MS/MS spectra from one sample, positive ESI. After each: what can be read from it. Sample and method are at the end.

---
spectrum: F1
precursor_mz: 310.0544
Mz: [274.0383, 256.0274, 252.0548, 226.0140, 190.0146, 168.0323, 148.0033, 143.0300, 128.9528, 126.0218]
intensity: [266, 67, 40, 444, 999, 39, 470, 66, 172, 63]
ann: [null, null, null, null, null, null, "C2H7NNaO3S+", "C4H8NaO4+", null, "C2H8NO3S+"]
ID: Ion C8H17NNaO8S+, likely [M+Na]+ of C8H17NO8S; structure open. Confidence 0.85. RT = 5.7 min.
Ranked candidates for C8H17NO8S [M+Na]+: O=CC(NCCS(=O)(=O)O)C(O)C(O)C(O)CO (in silico) (18%); something else (82%)

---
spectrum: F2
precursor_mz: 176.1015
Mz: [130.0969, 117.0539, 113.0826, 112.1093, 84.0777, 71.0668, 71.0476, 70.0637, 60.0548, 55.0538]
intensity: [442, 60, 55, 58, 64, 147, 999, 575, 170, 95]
ann: ["C5H12N3O+ (CH2O2 lost)", "C5H9O3+ (CH5N3 lost)", null, null, null, null, "C4H7O+", "C4H8N+", null, "C4H7+"]
ID: Tentatively 5-Guanidino-2-hydroxypentanoic acid, N=C(N)NCCCC(O)C(=O)O (C6H13N3O3, [M+H]+). Confidence 0.60. RT = 5.7 min.
Ranked candidates for C6H13N3O3 [M+H]+: 5-Guanidino-2-hydroxypentanoic acid, N=C(N)NCCCC(O)C(=O)O (60%); something else (40%)

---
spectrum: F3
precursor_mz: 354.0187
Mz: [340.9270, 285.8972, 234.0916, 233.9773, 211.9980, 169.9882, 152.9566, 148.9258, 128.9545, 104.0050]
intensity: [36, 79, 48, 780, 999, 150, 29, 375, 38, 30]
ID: Reads as inorganic or metal-containing ion. Confidence 0.80. RT = 5.7 min

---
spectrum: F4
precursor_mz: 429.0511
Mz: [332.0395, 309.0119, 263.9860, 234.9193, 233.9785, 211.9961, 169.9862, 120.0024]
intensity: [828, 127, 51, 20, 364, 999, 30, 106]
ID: Tentative formulas, best first: C11H19N4O10P2+ (94% of fragment height). RT = 5.7 min

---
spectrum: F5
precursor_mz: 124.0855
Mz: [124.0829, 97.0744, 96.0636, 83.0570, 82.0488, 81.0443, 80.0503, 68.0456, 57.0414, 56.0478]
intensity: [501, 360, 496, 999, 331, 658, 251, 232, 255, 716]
ann: [null, "C5H9N2+ (HCN lost)", null, null, null, "C4H5N2+ (C2H5N lost)", "C5H6N+ (CH4N2 lost)", null, null, "C3H6N+ (C3H4N2 lost)"]
ID: Best ion formula, uncertain: C6H10N3+. A better scan would help confirm this. Confidence 0.85. RT = 5.7 min

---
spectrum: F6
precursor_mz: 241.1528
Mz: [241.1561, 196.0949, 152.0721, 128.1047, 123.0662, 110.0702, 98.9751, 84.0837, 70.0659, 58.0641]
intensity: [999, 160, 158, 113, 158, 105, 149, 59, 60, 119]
ann: [null, "C10H14NO3+ (C2H7N lost)", null, "C7H14NO+", null, null, null, null, "C4H8N+", "C3H8N+"]
ID: Best ion formula, uncertain: C12H21N2O3+. This spectrum alone may not be enough to confirm it. Confidence 0.58. RT = 5.7 min

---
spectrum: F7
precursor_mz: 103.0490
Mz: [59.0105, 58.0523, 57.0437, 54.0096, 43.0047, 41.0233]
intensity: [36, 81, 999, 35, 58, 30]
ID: Mass differences fit CH2O2 to 57.0437. Low-mass fragments fit 57.0437 C2H5N2+. Tentative formulas, best first: C3H7N2O2+ (92% of fragment height). The first would be C3H6N2O2 as [M+H]+. RT = 5.8 min

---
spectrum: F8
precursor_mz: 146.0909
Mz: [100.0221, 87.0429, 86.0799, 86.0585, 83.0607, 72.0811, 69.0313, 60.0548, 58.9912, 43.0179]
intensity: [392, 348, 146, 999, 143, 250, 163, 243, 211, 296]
ann: [null, "C4H7O2+ (CH5N3 lost)", null, "C4H8NO+ (CH4N2O lost)", "C4H7N2+ (CH5NO2 lost)", "C4H10N+ (CH2N2O2 lost)", null, null, null, "C2H3O+"]
ID: Tentatively 4-guanidinobutanoic acid, NC(N)=NCCCC(=O)O (C5H11N3O2, [M+H]+). Class: Carboxylic acids and derivatives. A better scan would help confirm this. Confidence 0.60. RT = 5.8 min.
Ranked candidates for C5H11N3O2 [M+H]+: 4-guanidinobutanoic acid, NC(N)=NCCCC(=O)O (60%); 4-(hydrazinylmethylideneamino)butanoic acid, NN=CNCCCC(=O)O (4%); something else (36%)

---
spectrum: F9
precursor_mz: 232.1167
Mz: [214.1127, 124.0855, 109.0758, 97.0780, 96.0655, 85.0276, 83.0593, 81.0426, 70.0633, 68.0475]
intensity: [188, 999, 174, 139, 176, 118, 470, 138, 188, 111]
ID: Best ion formula, uncertain: C10H18NO5+. This spectrum alone may not be enough to confirm it. Some main peaks are unassigned, so the spectrum may be mixed. RT = 5.8 min

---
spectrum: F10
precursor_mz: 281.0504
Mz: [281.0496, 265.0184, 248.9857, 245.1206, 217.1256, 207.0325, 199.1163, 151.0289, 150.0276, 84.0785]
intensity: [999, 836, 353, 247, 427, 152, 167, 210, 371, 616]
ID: Low-mass fragments fit 84.0785 C5H10N+. Possible markers: 84.0785 (lysine or pipecolate immonium). RT = 5.8 min

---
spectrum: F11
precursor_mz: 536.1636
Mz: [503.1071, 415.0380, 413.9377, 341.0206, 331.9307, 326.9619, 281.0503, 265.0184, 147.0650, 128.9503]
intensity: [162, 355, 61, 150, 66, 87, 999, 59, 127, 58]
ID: Reads as siloxane background ion. Confidence 0.95. RT = 5.8 min

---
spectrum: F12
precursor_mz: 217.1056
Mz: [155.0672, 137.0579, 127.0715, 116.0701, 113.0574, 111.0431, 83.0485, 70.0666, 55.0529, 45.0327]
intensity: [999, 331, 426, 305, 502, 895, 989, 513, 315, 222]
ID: Mass differences fit C6H10O5 to 55.0529. Low-mass fragments fit 70.0666 C4H8N+, 55.0529 C4H7+, 45.0327 C2H5O+. Possible markers: 70.0666 (proline immonium). RT = 5.8 min

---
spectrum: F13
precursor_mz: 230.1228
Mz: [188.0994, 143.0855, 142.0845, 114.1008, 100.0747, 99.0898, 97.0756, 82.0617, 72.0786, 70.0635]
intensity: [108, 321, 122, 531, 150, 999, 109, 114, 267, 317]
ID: Low-mass fragments fit 99.0898 C5H11N2+, 72.0786 C4H10N+, 70.0635 C4H8N+. Possible markers: 70.0635 (proline immonium). RT = 5.8 min

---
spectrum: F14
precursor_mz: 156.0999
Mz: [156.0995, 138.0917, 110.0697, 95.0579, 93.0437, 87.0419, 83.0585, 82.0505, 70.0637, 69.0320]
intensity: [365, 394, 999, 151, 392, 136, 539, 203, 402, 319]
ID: Low-mass fragments fit 87.0419 C4H7O2+, 70.0637 C4H8N+. Possible markers: 70.0637 (proline immonium). RT = 5.8 min

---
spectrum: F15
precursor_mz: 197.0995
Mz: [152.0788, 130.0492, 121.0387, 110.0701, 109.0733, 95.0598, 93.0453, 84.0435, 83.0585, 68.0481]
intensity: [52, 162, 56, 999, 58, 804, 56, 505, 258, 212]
ann: [null, null, "C6H5N2O+ (C2H8N2O lost)", "C5H8N3+ (C3H5NO2 lost)", null, "C5H7N2+", "C5H5N2+", "C4H6NO+", "C4H7N2+", "C4H6N+"]
ID: Ion C8H13N4O2+, likely [M+H]+ of C8H12N4O2; structure open. Confidence 0.86. RT = 5.8 min.
Ranked candidates for C8H12N4O2 [M+H]+: 2-acetamido-3-(1H-imidazol-5-yl)propanamide, CC(=O)NC(Cc1cnc[nH]1)C(N)=O (30%); N-acetyl-2-amino-3-(1H-imidazol-5-yl)propanamide, CC(=O)NC(=O)C(N)Cc1cnc[nH]1 (30%); something else (40%)

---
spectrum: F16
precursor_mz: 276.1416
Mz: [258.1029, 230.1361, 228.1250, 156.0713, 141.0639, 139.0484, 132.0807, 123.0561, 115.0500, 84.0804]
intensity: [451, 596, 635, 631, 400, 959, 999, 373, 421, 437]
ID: The ion is C12H22NO6+. This ion alone may not settle the call. RT = 5.8 min

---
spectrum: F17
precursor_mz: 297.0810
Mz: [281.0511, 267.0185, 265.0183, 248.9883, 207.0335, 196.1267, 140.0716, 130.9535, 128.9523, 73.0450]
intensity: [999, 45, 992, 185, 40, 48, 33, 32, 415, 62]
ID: Reads as siloxane background ion. Confidence 0.95. RT = 5.8 min

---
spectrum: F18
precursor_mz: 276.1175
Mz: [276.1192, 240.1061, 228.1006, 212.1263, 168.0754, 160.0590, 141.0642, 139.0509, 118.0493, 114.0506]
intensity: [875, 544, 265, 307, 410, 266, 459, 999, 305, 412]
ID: Not annotated. RT = 5.8 min

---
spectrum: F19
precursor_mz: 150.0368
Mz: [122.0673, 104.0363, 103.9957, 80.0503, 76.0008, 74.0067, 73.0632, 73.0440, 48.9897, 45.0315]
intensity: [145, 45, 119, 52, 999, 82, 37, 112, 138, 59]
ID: Mass differences fit C2H6O to 103.9957. Low-mass fragments fit 45.0315 C2H5O+. RT = 5.8 min

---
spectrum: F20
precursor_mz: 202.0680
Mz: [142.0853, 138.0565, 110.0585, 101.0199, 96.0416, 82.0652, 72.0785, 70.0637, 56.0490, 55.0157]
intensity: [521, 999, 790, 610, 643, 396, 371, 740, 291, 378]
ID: Low-mass fragments fit 72.0785 C4H10N+, 70.0637 C4H8N+, 56.0490 C3H6N+, 55.0157 C3H3O+. Possible markers: 70.0637 (proline immonium). RT = 5.8 min

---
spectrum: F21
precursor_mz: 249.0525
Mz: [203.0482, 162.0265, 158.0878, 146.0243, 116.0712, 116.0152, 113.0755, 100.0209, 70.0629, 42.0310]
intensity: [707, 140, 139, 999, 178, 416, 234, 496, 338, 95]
ann: ["C7H11N2O3S+ (CH2O2 lost)", null, null, null, "C5H10NO2+", "C4H6NOS+", null, "C4H6NS+", "C4H8N+", null]
ID: Ion C8H13N2O5S+, likely [M+H]+ of C8H12N2O5S; structure open. Class: Carboxylic acids and derivatives. Confidence 0.75. RT = 5.8 min.
Ranked candidates for C8H12N2O5S [M+H]+: CC1(C(=O)O)NC(C(=O)NCC(=O)O)CS1 (in silico) (8%); O=C(O)CNC(=O)C1CSCC(C(=O)O)N1 (in silico) (4%); something else (88%)

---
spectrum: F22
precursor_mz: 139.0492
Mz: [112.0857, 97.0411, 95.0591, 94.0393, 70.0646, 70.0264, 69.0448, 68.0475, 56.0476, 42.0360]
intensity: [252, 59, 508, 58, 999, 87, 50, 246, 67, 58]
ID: Best ion formula, uncertain: C6H7N2O2+. Some main peaks are unassigned, so the spectrum may be mixed. RT = 5.9 min

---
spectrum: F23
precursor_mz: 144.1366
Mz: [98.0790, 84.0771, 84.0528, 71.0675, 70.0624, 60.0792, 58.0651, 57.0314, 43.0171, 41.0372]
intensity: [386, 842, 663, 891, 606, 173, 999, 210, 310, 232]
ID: Ion C8H18NO+, likely [M+H]+ of C8H17NO; structure open. Some main peaks are unassigned, so the spectrum may be mixed. RT = 5.9 min

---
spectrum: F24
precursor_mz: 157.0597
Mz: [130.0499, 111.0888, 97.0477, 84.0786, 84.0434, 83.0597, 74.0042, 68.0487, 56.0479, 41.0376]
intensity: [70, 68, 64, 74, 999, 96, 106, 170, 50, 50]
ann: ["C5H8NO3+ (HCN lost)", null, null, null, "C4H6NO+ (C2H3NO2 lost)", "C4H7N2+ (C2H2O3 lost)", null, "C4H6N+ (C2H3NO3 lost)", "C3H6N+", "C3H5+"]
ID: Ion C6H9N2O3+, likely [M+H]+ of C6H8N2O3; structure open. Confidence 0.78. RT = 5.9 min

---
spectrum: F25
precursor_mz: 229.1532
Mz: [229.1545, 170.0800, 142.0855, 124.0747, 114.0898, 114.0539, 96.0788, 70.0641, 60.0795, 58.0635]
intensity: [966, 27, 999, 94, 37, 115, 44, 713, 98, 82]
ann: ["C11H21N2O3+ precursor", null, "C7H12NO2+ (C4H9NO lost)", "C7H10NO+", null, "C5H8NO2+", "C6H10N+", "C4H8N+", "C3H10N+", "C3H8N+"]
ID: Tentatively Tmap, CC(C(=O)N1CCCC1C(=O)[O-])[N+](C)(C)C or a related isomer (C11H21N2O3, [M]+). Confidence 0.51. RT = 5.9 min.
Ranked candidates for C11H20N2O3 [M]+: Tmap, CC(C(=O)N1CCCC1C(=O)[O-])[N+](C)(C)C (41%); something else (59%)

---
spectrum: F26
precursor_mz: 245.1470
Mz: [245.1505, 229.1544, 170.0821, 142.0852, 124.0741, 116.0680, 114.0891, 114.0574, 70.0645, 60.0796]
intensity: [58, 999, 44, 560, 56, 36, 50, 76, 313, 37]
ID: Low-mass fragments fit 70.0645 C4H8N+. Possible markers: 70.0645 (proline immonium). Tentative formulas, best first: C11H21N2O4+ (83% of fragment height). RT = 5.9 min

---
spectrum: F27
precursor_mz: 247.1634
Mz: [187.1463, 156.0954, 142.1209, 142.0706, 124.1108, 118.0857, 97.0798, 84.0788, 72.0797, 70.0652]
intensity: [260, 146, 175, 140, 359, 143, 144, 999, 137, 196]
ann: [null, null, "C8H16NO+", null, "C8H14N+", "C5H12NO2+", null, "C5H10N+", "C4H10N+", "C4H8N+"]
ID: Best ion formula, uncertain: C11H23N2O4+. Confidence 0.55. RT = 5.9 min

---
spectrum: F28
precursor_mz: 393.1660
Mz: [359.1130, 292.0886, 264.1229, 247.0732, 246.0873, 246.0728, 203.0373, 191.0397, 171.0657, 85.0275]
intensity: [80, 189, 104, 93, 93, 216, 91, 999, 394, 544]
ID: Mass differences fit C5H7NO3 to 264.1229. Tentative formulas, best first: C16H29N2O7S+ (93% of fragment height). RT = 5.9 min

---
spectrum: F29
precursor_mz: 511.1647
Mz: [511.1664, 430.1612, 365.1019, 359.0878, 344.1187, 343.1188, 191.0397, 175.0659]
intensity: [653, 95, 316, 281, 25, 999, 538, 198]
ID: Tentative formulas, best first: C24H28N2NaO9+ (97% of fragment height). RT = 5.9 min

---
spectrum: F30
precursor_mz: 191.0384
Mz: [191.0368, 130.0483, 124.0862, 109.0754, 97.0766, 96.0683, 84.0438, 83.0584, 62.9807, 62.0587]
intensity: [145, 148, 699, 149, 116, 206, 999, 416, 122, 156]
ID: No annotation. RT = 5.9 min

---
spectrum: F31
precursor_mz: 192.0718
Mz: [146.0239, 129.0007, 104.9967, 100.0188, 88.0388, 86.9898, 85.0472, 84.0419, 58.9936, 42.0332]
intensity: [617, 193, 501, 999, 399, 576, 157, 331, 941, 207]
ann: [null, null, null, null, "C3H6NO2+", null, null, "C2H7NNaO+", null, "C2H4N+"]
ID: [M+Na]+ of C7H11N3O2, probably 1-Methyl-L-histidine, Cn1cnc(CC(N)C(=O)O)c1. This ion alone may not settle the call. Confidence 0.82. RT = 5.9 min

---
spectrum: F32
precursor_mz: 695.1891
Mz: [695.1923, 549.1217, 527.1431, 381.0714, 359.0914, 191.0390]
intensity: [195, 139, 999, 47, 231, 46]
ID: Tentative formulas, best first: C30H35N2O17+ (100% of fragment height). RT = 5.9 min

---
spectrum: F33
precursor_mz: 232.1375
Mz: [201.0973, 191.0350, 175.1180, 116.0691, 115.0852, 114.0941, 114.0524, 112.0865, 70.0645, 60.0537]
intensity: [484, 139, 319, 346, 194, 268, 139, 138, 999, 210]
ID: Mass differences fit CH5N to 201.0973. Low-mass fragments fit 116.0691 C5H10NO2+, 115.0852 C5H11N2O+, 70.0645 C4H8N+. Possible markers: 70.0645 (proline immonium). RT = 5.9 min

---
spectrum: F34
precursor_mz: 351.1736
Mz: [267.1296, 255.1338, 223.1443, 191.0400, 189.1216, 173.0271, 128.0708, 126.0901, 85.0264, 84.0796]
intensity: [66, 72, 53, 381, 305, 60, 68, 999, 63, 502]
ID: Mass differences fit C6H10O5 to 189.1216. Low-mass fragments fit 84.0796 C5H10N+. Possible markers: 84.0796 (lysine or pipecolate immonium). RT = 5.9 min

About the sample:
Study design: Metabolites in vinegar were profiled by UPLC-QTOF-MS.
Preparation in this study: UPLC-QTOF-MS of vinegar, positive mode.
Method: positive mode UPLC-QTOF
Run type: pooled QC
Study: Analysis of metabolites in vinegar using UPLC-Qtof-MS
